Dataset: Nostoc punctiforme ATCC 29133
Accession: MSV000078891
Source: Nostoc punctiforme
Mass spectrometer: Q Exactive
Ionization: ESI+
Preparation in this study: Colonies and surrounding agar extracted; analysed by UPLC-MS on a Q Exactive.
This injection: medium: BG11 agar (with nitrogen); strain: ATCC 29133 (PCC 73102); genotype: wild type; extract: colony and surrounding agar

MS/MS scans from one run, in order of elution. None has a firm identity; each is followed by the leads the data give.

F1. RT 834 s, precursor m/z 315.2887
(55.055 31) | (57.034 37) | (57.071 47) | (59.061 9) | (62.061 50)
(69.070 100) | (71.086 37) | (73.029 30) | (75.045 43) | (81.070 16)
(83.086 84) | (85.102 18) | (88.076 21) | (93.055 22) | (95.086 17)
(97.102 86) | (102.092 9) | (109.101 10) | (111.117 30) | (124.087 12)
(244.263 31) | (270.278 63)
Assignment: Low-mass fragments fit 111.117 C8H15+, 109.101 C8H13+, 102.092 C5H12NO+, 97.102 C7H13+, 95.086 C7H11+, 93.055 C3H9O3+, 88.076 C4H10NO+, 85.102 C6H13+, 83.086 C6H11+, 81.070 C6H9+, 75.045 C3H7O2+, 73.029 C3H5O2+, 71.086 C5H11+, 69.070 C5H9+, 62.061 C2H8NO+, 59.061 C2H7N2+.

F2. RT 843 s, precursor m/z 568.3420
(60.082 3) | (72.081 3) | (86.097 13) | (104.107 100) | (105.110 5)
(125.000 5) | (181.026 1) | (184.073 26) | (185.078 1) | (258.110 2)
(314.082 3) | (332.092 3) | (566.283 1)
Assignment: Low-mass fragments fit 104.107 C5H14NO+, 86.097 C5H12N+. Commonly read as 104.107 (choline), though other structures fit.

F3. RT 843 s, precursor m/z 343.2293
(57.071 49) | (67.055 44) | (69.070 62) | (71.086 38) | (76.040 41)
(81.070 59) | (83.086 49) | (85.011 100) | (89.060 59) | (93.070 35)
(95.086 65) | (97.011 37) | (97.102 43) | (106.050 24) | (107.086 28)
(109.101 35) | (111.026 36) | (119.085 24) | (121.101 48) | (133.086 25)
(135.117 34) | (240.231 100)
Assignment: Low-mass fragments fit 133.086 C6H13O3+, 121.101 C9H13+, 119.085 C9H11+, 109.101 C8H13+, 107.086 C8H11+, 106.050 C3H8NO3+, 97.102 C7H13+, 95.086 C7H11+, 93.070 C7H9+, 89.060 C4H9O2+, 83.086 C6H11+, 81.070 C6H9+, 76.040 C2H6NO2+, 71.086 C5H11+, 69.070 C5H9+, 67.055 C5H7+, 57.071 C4H9+. Commonly read as 133.086 (polyethylene glycol unit), 89.060 (polyethylene glycol unit), though other structures fit.

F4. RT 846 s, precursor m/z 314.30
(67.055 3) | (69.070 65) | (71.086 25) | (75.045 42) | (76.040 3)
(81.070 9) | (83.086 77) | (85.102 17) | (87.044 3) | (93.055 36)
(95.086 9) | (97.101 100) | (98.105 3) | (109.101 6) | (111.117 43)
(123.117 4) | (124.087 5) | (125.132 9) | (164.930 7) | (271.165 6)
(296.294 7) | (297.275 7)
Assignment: Low-mass fragments fit 111.117 C8H15+, 109.101 C8H13+, 97.101 C7H13+, 95.086 C7H11+, 93.055 C3H9O3+, 85.102 C6H13+, 83.086 C6H11+, 81.070 C6H9+, 75.045 C3H7O2+, 71.086 C5H11+, 69.070 C5H9+.

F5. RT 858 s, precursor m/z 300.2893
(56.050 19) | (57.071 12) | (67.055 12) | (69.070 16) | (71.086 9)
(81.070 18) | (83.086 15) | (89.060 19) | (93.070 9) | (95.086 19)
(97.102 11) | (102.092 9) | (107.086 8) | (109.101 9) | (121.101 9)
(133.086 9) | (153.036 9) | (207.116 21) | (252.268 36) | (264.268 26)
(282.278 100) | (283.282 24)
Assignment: Low-mass fragments fit 102.092 C5H12NO+, 97.102 C7H13+, 95.086 C7H11+, 93.070 C7H9+, 89.060 C4H9O2+, 83.086 C6H11+, 81.070 C6H9+, 71.086 C5H11+, 69.070 C5H9+, 67.055 C5H7+. Commonly read as 89.060 (polyethylene glycol unit), though other structures fit.

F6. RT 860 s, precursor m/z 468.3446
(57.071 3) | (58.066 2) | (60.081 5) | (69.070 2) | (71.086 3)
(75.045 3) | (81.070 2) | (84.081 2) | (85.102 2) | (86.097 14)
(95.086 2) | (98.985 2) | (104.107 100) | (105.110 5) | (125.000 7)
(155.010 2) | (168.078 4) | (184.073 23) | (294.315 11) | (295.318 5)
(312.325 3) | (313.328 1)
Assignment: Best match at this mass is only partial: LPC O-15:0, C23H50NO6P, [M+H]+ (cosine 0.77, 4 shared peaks). Low-mass fragments fit 104.107 C5H14NO+, 86.097 C5H12N+. Commonly read as 104.107 (choline), though other structures fit.

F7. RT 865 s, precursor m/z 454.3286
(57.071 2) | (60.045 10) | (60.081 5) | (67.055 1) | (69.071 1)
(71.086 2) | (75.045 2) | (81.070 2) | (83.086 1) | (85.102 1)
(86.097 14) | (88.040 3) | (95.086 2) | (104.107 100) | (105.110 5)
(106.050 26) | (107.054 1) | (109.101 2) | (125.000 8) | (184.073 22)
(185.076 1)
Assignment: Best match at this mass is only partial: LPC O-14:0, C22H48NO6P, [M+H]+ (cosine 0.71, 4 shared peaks). Low-mass fragments fit 106.050 C3H8NO3+, 104.107 C5H14NO+, 86.097 C5H12N+. Commonly read as 104.107 (choline), though other structures fit.

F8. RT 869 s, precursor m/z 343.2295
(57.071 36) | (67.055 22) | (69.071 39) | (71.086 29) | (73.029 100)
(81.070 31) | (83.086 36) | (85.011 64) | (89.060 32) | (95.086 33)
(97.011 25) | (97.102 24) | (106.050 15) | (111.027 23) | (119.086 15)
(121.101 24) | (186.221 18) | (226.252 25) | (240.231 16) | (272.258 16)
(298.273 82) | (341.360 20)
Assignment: Low-mass fragments fit 121.101 C9H13+, 119.086 C9H11+, 106.050 C3H8NO3+, 97.102 C7H13+, 95.086 C7H11+, 89.060 C4H9O2+, 83.086 C6H11+, 81.070 C6H9+, 73.029 C3H5O2+, 71.086 C5H11+, 69.071 C5H9+, 67.055 C5H7+. Commonly read as 89.060 (polyethylene glycol unit), though other structures fit.

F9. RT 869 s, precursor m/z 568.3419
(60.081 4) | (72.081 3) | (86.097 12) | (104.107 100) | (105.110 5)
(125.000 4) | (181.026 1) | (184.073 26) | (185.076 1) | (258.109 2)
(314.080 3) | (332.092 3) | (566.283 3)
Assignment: Low-mass fragments fit 104.107 C5H14NO+, 86.097 C5H12N+. Commonly read as 104.107 (choline), though other structures fit.

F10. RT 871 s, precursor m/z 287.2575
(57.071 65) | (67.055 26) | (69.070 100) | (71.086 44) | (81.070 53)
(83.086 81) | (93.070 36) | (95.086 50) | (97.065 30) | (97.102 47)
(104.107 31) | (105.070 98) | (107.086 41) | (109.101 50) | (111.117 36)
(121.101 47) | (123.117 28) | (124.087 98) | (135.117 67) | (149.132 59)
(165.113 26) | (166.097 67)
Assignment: Low-mass fragments fit 111.117 C8H15+, 97.102 C7H13+, 83.086 C6H11+, 81.070 C6H9+, 71.086 C5H11+, 69.070 C5H9+, 67.055 C5H7+.

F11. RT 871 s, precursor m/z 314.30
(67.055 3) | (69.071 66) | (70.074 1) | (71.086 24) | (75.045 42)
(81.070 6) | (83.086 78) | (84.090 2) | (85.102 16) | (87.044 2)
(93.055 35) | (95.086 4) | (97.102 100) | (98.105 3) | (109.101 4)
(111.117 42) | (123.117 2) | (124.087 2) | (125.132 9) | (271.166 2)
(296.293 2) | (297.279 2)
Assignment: Low-mass fragments fit 111.117 C8H15+, 97.102 C7H13+, 93.055 C3H9O3+, 85.102 C6H13+, 83.086 C6H11+, 81.070 C6H9+, 75.045 C3H7O2+, 71.086 C5H11+, 69.071 C5H9+.

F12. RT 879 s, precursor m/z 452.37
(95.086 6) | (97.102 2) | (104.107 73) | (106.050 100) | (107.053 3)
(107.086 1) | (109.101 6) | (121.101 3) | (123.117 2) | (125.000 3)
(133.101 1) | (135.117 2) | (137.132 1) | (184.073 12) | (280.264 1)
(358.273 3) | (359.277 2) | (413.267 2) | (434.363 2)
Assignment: Low-mass fragments fit 109.101 C8H13+, 106.050 C3H8NO3+, 104.107 C5H14NO+, 95.086 C7H11+. Commonly read as 104.107 (choline), though other structures fit.

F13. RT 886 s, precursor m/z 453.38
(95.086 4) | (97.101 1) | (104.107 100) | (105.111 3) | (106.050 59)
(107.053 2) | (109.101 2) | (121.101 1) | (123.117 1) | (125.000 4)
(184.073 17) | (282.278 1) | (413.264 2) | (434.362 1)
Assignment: Low-mass fragments fit 106.050 C3H8NO3+, 104.107 C5H14NO+. Commonly read as 104.107 (choline), though other structures fit.

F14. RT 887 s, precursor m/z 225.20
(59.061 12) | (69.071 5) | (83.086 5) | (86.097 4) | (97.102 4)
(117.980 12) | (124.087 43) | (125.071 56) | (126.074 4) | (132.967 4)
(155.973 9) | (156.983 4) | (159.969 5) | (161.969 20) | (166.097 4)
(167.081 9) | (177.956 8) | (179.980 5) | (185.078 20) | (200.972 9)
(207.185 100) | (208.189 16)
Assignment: Not annotated.

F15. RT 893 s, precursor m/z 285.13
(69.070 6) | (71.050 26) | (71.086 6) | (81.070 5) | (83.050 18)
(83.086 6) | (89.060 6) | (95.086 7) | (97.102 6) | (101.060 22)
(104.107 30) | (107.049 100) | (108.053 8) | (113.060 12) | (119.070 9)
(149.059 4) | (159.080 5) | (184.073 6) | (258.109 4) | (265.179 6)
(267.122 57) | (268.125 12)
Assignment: Low-mass fragments fit 119.070 C5H11O3+, 113.060 C6H9O2+, 107.049 C7H7O+, 101.060 C5H9O2+, 97.102 C7H13+, 95.086 C7H11+, 89.060 C4H9O2+, 83.086 C6H11+, 83.050 C5H7O+, 81.070 C6H9+, 71.086 C5H11+, 71.050 C4H7O+, 69.070 C5H9+.
